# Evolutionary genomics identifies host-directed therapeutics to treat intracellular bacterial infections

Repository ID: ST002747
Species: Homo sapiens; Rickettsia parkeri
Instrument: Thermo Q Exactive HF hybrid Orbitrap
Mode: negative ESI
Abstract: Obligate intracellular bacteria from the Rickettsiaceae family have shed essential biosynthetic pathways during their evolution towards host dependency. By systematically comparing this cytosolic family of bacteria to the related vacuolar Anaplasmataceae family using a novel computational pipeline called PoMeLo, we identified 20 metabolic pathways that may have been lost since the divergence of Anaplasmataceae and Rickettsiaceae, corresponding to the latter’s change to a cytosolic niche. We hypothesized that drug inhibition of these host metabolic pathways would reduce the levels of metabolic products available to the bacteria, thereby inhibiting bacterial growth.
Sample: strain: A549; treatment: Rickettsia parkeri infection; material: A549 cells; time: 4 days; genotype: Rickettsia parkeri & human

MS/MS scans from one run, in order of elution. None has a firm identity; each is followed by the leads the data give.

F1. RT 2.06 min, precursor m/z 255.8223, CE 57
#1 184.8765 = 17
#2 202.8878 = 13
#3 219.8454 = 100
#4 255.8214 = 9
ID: Reads as inorganic or metal-containing ion.

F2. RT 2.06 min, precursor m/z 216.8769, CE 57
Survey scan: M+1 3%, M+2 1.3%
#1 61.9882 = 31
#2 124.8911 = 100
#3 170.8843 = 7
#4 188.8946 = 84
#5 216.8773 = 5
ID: Reads as inorganic or metal-containing ion.

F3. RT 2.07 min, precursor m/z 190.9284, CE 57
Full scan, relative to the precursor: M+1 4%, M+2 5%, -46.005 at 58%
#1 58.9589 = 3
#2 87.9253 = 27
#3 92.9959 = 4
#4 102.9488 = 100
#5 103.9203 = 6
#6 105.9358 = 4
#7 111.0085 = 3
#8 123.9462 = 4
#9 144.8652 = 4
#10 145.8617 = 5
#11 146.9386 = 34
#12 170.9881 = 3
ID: Reads as inorganic or metal-containing ion.

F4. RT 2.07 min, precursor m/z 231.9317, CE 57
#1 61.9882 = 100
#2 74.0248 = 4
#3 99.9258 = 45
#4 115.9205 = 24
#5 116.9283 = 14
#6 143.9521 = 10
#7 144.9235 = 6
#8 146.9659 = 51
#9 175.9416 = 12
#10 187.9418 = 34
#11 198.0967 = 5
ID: Reads as inorganic or metal-containing ion.

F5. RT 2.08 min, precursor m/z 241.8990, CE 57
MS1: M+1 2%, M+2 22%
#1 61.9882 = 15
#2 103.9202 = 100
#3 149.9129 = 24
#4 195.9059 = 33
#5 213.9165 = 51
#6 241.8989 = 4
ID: Reads as inorganic or metal-containing ion.

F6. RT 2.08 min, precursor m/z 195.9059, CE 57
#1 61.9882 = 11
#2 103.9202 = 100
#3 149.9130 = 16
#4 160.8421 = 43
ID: Reads as inorganic or metal-containing ion. The spectrum may be mixed.

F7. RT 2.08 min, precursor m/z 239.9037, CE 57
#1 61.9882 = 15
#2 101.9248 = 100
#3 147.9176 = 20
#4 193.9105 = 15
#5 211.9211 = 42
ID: Reads as inorganic or metal-containing ion.

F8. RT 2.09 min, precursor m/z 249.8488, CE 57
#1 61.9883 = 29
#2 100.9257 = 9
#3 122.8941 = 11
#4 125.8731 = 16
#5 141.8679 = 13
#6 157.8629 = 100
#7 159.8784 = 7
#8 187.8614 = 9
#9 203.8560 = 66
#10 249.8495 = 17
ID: Reads as inorganic or metal-containing ion.

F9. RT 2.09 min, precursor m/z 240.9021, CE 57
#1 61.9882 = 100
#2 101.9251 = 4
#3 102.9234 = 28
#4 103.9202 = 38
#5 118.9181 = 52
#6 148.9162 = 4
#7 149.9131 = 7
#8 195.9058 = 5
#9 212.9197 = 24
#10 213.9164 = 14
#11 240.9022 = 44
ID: Reads as inorganic or metal-containing ion.

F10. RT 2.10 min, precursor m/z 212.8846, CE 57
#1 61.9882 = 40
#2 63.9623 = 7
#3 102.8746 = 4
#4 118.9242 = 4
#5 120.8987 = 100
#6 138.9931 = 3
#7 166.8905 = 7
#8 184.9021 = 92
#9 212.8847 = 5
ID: Reads as inorganic or metal-containing ion.

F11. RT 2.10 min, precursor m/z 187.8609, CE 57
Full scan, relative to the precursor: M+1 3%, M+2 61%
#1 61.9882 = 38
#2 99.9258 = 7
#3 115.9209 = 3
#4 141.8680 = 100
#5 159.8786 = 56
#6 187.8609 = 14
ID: Reads as inorganic or metal-containing ion.

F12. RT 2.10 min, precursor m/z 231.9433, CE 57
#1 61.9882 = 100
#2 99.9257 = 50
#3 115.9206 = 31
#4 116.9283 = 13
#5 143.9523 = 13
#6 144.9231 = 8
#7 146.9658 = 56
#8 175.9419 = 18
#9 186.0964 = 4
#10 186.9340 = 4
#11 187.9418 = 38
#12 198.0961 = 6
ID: Reads as inorganic or metal-containing ion. The spectrum may be mixed.

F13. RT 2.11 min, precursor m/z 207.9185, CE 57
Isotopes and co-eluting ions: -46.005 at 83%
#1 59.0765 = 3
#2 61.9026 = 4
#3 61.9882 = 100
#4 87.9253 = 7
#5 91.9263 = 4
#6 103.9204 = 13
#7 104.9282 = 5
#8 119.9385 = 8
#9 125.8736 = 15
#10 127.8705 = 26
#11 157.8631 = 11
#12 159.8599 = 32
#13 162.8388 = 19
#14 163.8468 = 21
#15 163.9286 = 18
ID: Reads as inorganic or metal-containing ion.

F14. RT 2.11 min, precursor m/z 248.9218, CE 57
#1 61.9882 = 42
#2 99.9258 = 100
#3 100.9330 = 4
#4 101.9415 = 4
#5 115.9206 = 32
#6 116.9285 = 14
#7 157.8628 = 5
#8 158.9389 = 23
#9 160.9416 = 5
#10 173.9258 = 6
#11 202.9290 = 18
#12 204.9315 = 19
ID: Reads as inorganic or metal-containing ion.

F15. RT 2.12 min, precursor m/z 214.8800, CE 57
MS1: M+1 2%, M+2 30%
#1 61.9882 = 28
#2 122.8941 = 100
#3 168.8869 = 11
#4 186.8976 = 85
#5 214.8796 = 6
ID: Reads as inorganic or metal-containing ion.

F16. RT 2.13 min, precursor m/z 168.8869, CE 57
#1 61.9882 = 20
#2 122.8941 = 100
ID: Reads as inorganic or metal-containing ion. A better scan would help confirm this.

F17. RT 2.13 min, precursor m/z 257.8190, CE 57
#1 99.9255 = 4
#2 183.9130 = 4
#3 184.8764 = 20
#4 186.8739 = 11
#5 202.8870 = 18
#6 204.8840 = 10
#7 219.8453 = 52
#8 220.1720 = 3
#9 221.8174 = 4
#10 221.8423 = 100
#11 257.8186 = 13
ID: Reads as inorganic or metal-containing ion.

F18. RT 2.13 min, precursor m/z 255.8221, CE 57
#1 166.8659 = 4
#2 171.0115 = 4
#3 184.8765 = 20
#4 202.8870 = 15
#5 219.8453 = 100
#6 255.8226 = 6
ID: Reads as inorganic or metal-containing ion.

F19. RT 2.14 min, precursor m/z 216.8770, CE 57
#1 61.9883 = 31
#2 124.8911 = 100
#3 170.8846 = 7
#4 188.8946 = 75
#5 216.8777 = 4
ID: Reads as inorganic or metal-containing ion.

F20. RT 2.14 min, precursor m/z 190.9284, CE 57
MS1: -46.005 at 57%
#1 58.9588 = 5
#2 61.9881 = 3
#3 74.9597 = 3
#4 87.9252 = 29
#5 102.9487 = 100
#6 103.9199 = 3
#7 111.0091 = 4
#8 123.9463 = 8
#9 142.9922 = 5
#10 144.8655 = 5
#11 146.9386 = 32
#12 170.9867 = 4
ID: Reads as inorganic or metal-containing ion.

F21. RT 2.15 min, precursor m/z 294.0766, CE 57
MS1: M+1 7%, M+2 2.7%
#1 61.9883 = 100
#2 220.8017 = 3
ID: Tentative composition C9H16N3O6S-.

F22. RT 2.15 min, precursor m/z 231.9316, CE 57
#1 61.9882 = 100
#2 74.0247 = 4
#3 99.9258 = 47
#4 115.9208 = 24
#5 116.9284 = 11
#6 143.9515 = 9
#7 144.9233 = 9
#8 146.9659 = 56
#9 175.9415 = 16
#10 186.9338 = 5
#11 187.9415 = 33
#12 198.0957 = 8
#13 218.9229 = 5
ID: Reads as inorganic or metal-containing ion.

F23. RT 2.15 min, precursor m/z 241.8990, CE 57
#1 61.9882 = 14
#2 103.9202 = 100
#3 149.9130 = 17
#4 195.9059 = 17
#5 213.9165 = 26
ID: Reads as inorganic or metal-containing ion.

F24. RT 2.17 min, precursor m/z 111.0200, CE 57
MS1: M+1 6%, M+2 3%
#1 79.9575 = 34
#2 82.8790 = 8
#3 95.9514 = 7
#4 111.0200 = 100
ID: Reads as inorganic or metal-containing ion.

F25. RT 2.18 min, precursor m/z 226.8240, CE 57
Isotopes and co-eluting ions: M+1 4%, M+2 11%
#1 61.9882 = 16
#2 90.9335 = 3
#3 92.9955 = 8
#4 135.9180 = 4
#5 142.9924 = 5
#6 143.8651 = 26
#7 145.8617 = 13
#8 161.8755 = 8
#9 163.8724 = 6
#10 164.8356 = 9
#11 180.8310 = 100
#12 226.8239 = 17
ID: Reads as inorganic or metal-containing ion.
